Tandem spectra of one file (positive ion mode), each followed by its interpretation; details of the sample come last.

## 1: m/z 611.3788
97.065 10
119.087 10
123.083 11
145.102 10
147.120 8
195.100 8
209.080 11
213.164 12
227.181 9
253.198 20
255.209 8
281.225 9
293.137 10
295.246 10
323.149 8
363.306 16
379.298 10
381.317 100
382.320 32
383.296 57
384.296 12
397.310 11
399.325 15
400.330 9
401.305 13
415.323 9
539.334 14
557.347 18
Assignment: Precursor loses 3 H2O to 557.347. Fragments with one fitting formula: 145.102 C11H13+, 97.065 C6H9O+. No formula scored well. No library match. Elutes at 5.4 min.

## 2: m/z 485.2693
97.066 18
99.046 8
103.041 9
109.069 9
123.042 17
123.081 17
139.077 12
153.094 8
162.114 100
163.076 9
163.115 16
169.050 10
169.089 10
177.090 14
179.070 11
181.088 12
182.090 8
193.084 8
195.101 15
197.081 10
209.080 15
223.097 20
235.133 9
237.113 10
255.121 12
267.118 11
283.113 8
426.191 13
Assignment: Fragments with one fitting formula: 162.114 C7H16NO3+, 139.077 C8H11O2+, 97.066 C6H9O+. No formula scored well. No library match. Elutes at 6.0 min.

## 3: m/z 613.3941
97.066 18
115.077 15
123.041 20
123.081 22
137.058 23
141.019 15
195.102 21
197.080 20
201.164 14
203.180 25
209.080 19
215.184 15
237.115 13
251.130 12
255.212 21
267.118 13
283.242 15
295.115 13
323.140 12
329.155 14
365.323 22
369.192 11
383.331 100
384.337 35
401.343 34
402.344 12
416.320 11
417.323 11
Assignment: Ion formula C33H57O10+; adduct and structure open. This scan alone may not settle the call. Elutes at 5.7 min.

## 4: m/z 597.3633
107.088 6
123.042 6
123.081 7
126.055 7
129.092 11 C7H13O2+
138.055 17
144.066 6
145.105 8
159.116 6
161.133 11 C12H17+
168.066 9
186.077 11
204.088 31
205.087 6 C12H13O3+
213.164 10 C16H21+
215.181 6 C16H23+
227.182 8 C17H23+
241.193 8
253.196 17 C19H25+
255.214 13
295.153 6
349.291 16
350.293 7
367.301 29 C26H39O+
368.307 9
385.311 100 C26H41O2+
386.313 38
561.342 15
Assignment: Tentative composition C32H53O10+. Elutes at 5.2 min.

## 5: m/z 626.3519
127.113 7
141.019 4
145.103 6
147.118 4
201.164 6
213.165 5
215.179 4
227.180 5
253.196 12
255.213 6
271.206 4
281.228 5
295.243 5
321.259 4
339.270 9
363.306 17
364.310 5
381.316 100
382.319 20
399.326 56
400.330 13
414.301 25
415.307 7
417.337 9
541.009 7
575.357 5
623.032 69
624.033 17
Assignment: Fragments with one fitting formula: 145.103 C11H13+, 127.113 C8H15O+. No formula scored well. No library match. Elutes at 5.3 min.

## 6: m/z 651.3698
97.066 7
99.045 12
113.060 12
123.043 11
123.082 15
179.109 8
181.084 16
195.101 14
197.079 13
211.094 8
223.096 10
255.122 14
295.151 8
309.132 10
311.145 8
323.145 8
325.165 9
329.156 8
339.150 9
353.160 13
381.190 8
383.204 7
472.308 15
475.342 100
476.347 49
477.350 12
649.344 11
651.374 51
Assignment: Fragments with one fitting formula: 99.045 C5H7O2+, 97.066 C6H9O+. No formula scored well. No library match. Elutes at 5.3 min.

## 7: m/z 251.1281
91.056 5 C7H7+
107.085 6
119.086 5 C9H11+
121.029 9 C7H5O2+
121.102 6 C9H13+
123.044 4 C7H7O2+
123.080 11
135.045 22 C8H7O2+
139.008 5
139.040 31 C7H7O3+
149.097 6 C10H13O+
153.056 51 C8H9O3+ (C6H10O lost)
170.108 4
175.113 4 C12H15O+ (C2H4O3 lost)
191.110 5
209.118 100 C12H17O3+ (C2H2O lost)
210.122 14
Assignment: C14H19O4+; most likely C14H18O4 as [M+H]+. No structure assigned. Elutes at 5.2 min.

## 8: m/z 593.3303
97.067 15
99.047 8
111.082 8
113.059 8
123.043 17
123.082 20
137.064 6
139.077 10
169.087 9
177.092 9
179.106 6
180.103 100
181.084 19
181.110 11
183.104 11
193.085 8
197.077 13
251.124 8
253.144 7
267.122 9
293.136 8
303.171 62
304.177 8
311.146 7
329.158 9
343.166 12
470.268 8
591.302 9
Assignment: Fragments with one fitting formula: 139.077 C8H11O2+. No formula scored well. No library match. Elutes at 5.8 min.

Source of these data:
The study covers: Homo sapiens, Vigna unguiculata
Acquired on: maXis
Extract: methanol
Dataset: legume consumption untargeted MS data
Tags: legume, foodomics, urine, human, food
